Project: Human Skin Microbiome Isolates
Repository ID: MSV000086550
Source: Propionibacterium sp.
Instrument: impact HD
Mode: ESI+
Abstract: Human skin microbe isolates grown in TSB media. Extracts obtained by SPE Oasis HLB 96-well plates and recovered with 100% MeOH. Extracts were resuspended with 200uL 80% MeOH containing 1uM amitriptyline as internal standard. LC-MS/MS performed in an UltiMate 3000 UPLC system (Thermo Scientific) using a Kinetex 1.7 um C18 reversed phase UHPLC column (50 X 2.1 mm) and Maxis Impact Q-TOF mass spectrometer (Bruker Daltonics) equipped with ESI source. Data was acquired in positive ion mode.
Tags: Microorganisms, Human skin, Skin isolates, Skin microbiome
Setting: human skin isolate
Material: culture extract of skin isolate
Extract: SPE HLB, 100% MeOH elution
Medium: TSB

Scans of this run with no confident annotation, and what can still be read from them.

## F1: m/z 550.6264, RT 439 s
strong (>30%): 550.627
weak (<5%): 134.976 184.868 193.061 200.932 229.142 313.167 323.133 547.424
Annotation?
Reads as inorganic or metal-containing ion. A better scan would help confirm this.

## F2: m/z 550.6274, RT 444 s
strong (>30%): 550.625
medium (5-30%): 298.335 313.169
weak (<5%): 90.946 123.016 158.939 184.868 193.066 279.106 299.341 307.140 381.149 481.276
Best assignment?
Reads as inorganic or metal-containing ion. A better scan would help confirm this.

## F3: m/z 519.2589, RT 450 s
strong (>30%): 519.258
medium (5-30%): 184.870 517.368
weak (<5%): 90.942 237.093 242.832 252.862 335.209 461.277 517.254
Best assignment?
Ion formula probably C27H34F3N4O3+. A better scan would help confirm this.

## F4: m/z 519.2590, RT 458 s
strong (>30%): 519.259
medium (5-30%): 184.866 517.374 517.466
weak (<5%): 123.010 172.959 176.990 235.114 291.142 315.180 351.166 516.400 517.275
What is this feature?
Ion formula probably C27H34F3N4O3+.

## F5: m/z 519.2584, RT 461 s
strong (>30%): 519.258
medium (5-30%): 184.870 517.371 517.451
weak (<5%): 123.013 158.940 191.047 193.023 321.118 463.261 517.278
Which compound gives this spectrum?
Ion formula probably C27H34F3N4O3+. A better scan would help confirm this.

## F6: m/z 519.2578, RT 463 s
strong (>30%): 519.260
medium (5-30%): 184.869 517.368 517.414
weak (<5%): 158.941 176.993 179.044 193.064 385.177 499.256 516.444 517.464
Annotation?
Ion formula probably C27H34F3N4O3+. A better scan would help confirm this.

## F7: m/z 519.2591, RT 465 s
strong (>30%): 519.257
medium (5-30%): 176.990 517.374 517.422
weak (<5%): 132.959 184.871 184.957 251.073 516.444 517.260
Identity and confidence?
Ion formula probably C27H34F3N4O3+. A better scan would help confirm this.

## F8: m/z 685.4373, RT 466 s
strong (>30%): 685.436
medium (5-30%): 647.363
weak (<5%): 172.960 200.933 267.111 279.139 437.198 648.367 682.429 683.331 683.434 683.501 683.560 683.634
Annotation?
Ion formula probably C42H63NaO4P+. This ion alone may not settle the call.
